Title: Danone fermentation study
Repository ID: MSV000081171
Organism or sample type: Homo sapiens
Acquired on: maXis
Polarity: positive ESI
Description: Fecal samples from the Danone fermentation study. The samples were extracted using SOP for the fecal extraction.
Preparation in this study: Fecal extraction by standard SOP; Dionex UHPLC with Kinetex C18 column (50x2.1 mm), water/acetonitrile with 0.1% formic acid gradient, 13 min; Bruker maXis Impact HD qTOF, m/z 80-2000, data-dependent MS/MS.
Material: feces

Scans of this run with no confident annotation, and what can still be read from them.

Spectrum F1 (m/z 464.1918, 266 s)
89.0593 <12> C4H9O2+ | 105.0378 <5> | 149.0227 <46> C8H5O3+ | 149.0595 <100> C9H9O2+ | 150.0258 <8> | 150.0650 <10> | 165.0553 <3> | 193.0530 <5> | 193.0852 <19> C11H13O3+ | 194.0909 <5> | 211.0935 <3> | 237.0725 <22> | 238.0804 <4> | 341.1002 <35> | 342.1052 <7> | 447.1573 <5>
Annotation: Ion C23H30NO9+, likely [M+NH4]+ of C23H26O9; structure open. This scan alone may not settle the call.

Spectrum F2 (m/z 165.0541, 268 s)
79.0202 <4> | 84.9588 <11> | 105.0325 <9> C7H5O+ (loss of C2H4O2) | 106.0393 <8> | 107.0385 <2> | 121.0277 <31> C7H5O2+ (loss of C2H4O) | 122.0215 <2> | 133.0587 <2> | 137.0996 <4> | 144.0625 <3> | 165.0538 <100> C9H9O3+ precursor
Annotation: Composition C9H9O3+; not identified further. This scan alone may not settle the call.

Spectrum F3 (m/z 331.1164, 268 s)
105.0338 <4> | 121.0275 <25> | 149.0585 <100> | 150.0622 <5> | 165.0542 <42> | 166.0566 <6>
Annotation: Tentative composition C18H19O6+. This scan alone may not settle the call.

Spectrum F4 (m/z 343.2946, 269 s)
97.1019 <4> | 105.0336 <24> C7H5O+ | 131.0841 <3> | 149.0574 <6> | 163.0750 <92> C10H11O2+ | 164.0817 <16> | 184.0927 <4> | 209.0648 <8> | 216.1425 <3> | 240.2309 <100> C15H30NO+ | 241.2352 <15> | 256.1002 <4> | 263.1938 <3> | 290.2186 <4> | 334.1594 <3>
Annotation: Tentative composition C19H39N2O3+. This scan alone may not settle the call.

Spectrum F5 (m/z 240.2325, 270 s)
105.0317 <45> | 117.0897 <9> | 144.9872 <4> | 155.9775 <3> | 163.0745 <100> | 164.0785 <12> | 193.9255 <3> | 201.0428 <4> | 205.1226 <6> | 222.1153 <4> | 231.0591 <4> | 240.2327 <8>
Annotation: Tentative composition C15H30NO+. May be an in-source fragment. Some main peaks are unassigned, so the spectrum may be mixed.

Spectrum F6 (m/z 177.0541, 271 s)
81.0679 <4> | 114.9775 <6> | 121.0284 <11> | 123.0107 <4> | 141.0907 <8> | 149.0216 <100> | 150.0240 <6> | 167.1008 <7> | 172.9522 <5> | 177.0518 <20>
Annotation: Composition C10H9O3+; not identified further. This scan alone may not settle the call. Some main peaks are unassigned, so the spectrum may be mixed.

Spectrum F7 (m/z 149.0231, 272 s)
77.0413 <3> | 95.0508 <3> | 105.0332 <93> C7H5O+ (loss of CO2) | 105.9907 <6> | 111.0402 <5> | 121.0322 <19> | 149.0227 <100> C8H5O3+ precursor
Annotation: Composition C8H5O3+; not identified further. This scan alone may not settle the call.

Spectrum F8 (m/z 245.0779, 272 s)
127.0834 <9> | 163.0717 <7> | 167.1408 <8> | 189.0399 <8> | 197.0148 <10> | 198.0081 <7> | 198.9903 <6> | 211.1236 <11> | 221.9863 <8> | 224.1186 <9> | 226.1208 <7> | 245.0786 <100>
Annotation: Tentative composition C12H14NaO4+. This scan alone may not settle the call.

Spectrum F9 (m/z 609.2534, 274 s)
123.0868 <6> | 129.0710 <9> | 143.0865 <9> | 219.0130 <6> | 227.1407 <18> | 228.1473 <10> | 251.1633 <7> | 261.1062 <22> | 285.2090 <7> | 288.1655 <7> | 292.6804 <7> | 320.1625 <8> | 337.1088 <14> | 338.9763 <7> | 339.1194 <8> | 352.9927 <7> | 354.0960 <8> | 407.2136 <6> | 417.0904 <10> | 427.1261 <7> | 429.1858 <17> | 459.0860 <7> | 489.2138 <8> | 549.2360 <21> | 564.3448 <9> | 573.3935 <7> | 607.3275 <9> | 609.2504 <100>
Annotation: Tentative composition C28H42NaO13+. This scan alone may not settle the call.

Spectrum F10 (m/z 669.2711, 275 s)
129.0691 <6> C10H9+ | 149.0560 <7> | 154.0788 <8> | 174.1025 <5> | 199.1654 <5> | 227.1428 <18> C16H19O+ | 249.1228 <7> | 271.0173 <6> | 302.0356 <5> | 337.1038 <82> | 338.1090 <11> | 353.0969 <69> | 353.1808 <5> C15H29O9+ | 354.1054 <30> | 355.1121 <6> C27H15O+ | 429.1872 <15> C22H30NaO7+ | 489.2106 <8> C24H34NaO9+ | 549.2287 <32> C26H38NaO11+ | 550.2213 <8> | 605.9644 <8> | 609.2514 <28> C28H42NaO13+ (loss of C2H4O2) | 610.2570 <21> C28H43NaO13+• | 611.2556 <10> | 666.3524 <7> | 667.2758 <6> | 667.3483 <8> | 667.3652 <9> | 669.2700 <100> C30H46NaO15+ precursor
Annotation: Tentative composition C30H46NaO15+. This scan alone may not settle the call.

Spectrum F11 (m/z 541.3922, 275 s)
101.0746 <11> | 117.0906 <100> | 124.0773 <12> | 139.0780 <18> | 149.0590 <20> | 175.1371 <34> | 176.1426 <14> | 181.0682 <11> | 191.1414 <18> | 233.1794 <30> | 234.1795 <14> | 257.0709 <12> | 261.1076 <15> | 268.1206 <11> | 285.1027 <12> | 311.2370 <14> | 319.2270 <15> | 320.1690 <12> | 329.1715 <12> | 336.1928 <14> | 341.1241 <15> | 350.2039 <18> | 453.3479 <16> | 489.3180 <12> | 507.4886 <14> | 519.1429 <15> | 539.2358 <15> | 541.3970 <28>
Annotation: Tentative composition C27H57O10+. This scan alone may not settle the call. Some main peaks are unassigned, so the spectrum may be mixed.

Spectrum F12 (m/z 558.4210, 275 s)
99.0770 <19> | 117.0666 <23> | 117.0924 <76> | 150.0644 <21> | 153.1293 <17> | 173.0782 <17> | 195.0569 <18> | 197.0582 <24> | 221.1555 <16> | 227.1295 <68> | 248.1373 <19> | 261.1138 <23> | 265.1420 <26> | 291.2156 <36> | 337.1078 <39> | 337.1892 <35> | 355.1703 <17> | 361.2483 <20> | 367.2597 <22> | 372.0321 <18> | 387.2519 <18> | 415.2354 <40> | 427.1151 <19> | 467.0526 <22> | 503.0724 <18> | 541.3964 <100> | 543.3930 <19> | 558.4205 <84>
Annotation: Tentative composition C27H60NO10+. This scan alone may not settle the call.

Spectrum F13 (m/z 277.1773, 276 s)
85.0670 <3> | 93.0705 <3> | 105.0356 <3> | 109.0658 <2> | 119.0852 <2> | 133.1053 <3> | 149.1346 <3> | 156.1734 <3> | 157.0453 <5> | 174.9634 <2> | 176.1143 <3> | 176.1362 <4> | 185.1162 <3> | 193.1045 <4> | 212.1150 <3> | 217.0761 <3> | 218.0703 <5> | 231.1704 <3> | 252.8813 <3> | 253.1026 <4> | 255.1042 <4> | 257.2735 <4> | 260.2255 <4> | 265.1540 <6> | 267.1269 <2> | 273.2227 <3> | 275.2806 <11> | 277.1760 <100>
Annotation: Tentative composition C15H26NaO3+. This scan alone may not settle the call.

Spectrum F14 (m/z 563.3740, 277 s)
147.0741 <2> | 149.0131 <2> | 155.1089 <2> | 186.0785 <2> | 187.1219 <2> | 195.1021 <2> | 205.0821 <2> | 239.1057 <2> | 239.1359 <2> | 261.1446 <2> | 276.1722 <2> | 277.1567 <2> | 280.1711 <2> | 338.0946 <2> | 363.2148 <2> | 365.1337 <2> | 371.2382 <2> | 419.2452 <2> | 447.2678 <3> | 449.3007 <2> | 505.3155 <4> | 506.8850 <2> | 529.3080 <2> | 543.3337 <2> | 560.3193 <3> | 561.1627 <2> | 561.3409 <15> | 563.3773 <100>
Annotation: Tentative composition C27H56NaO10+. This ion alone may not settle the call.

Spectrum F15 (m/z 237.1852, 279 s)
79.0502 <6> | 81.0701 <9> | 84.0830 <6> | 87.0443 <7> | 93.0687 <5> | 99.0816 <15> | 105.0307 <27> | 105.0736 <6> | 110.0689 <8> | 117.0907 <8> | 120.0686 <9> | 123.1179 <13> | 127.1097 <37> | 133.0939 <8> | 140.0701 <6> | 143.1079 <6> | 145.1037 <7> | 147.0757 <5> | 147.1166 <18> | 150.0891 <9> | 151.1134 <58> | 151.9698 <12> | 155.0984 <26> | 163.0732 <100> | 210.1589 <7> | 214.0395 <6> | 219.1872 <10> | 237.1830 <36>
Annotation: Composition C15H25O2+; not identified further. This scan alone may not settle the call. Some main peaks are unassigned, so the spectrum may be mixed.
